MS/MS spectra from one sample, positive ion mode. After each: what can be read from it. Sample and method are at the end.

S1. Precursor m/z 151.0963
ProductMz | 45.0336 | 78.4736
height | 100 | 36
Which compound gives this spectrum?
The ion is C6H15O4+. A better scan would help confirm this. Confidence 0.97. It comes off at 804 s. Collision energy 50.
Peak formulas, by exact mass: m/z 45.0336 C2H5O+
Ranked candidates for C6H14O4 [M+H]+: Triethylene glycol, OCCOCCOCCO 10%; 2,4-dimethoxybutane-1,3-diol, COCC(O)C(CO)OC 3%; not listed 87%

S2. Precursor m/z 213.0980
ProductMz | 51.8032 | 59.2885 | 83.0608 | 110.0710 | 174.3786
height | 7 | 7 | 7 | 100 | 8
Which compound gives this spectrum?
Likely formula C8H12N4O3 ([M+H]+, ion C8H13N4O3+). Confidence 0.72. It comes off at 804 s. Collision energy 50.
Peak formulas, by exact mass: m/z 110.0710 C5H8N3+; m/z 83.0608 C4H7N2+
Ranked candidates for C8H12N4O3 [M+H]+: Histidylglycine, NC(Cc1c[nH]cn1)C(=O)NCC(=O)O 33%; Gly-his, NCC(=O)NC(Cc1cnc[nH]1)C(=O)O 6%; not listed 61%

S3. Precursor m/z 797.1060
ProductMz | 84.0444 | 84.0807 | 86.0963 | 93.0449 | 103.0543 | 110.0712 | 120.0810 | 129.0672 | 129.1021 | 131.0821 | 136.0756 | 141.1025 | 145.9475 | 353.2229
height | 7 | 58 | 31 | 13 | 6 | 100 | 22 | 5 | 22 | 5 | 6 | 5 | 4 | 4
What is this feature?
Fragments with one fitting formula: 136.0756 C8H10NO+, 129.1021 C6H13N2O+, 120.0810 C8H10N+, 110.0712 C5H8N3+, 103.0543 C8H7+, 93.0449 C5H5N2+, 86.0963 C5H12N+, 84.0807 C5H10N+, 84.0444 C4H6NO+. Often a marker: 120.0810 (phenylalanine immonium), 110.0712 (histidine immonium), 86.0963 (leucine or isoleucine immonium); isomers are possible. No formula scored well. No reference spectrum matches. The spectrum may be mixed. It comes off at 805 s. Collision energy 50.

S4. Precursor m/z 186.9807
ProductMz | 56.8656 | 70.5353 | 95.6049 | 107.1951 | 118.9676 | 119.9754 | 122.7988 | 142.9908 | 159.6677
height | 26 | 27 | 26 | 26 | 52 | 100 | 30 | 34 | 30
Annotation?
Likely inorganic or metal-containing ion. A better scan would help confirm this. Confidence 0.78. It comes off at 805 s. Collision energy 50.

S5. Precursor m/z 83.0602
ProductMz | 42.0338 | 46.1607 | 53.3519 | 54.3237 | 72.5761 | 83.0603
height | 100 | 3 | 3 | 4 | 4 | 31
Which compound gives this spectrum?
The ion is C4H7N2+. A better scan would help confirm this. Confidence 0.98. It comes off at 805 s. Collision energy 50.
Peak formulas, by exact mass: m/z 83.0603 C4H7N2+ (precursor); m/z 42.0338 C2H4N+ (loss of C2H3N)

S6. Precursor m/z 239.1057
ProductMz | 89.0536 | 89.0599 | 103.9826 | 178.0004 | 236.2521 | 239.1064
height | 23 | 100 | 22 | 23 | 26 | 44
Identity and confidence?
Likely formula C8H18N2O4S ([M+H]+, ion C8H19N2O4S+). A better scan would help confirm this. Confidence 0.78. The spectrum may be mixed. It comes off at 804 s. Collision energy 50.
Peak formulas, by exact mass: m/z 239.1064 C8H19N2O4S+ (precursor); m/z 89.0599 C4H9O2+
Ranked candidates for C8H18N2O4S [M+H]+: 4-(2-Hydroxyethyl)-1-piperazineethanesulfonic acid, O=S(=O)(O)CCN1CCN(CCO)CC1 28%; not listed 72%

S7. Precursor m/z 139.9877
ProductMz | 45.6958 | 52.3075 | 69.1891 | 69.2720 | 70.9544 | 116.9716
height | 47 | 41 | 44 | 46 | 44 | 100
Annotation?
Likely inorganic or metal-containing ion. A better scan would help confirm this. Confidence 0.78. It comes off at 804 s. Collision energy 50.

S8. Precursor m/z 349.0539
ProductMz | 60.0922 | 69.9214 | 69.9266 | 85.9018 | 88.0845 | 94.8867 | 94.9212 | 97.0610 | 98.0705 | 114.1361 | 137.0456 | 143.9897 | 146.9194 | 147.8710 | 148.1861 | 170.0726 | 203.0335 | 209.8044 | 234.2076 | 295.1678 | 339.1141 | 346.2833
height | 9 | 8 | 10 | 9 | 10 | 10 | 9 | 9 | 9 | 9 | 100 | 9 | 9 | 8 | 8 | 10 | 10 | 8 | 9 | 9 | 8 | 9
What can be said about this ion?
Tentative composition C10H14N4O8P+. Confidence 0.68. It comes off at 805 s. Collision energy 50.
Peak formulas, by exact mass: m/z 203.0335 C5H8N4O3P+; m/z 137.0456 C5H5N4O+; m/z 98.0705 C4H8N3+
Ranked candidates for C10H13N4O8P [M+H]+: Inosine-5'-monophosphate, O=c1nc[nH]c2c1ncn2C1OC(COP(=O)(O)O)C(O)C1O 16%; inosine 3'-monophosphate, O=P(O)(O)OC1C(CO)OC(n2cnc3c(O)ncnc32)C1O 5%; O=P(O)(O)OCC1OC(n2cnc3nc(O)ncc32)C(O)C1O 4%; Inosine 2'-phosphate, O=c1nc[nH]c2c1ncn2C1OC(CO)C(O)C1OP(=O)(O)O 4%; not listed 71%

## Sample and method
Mass spectrometer: Thermo Orbitrap Exploris 240
This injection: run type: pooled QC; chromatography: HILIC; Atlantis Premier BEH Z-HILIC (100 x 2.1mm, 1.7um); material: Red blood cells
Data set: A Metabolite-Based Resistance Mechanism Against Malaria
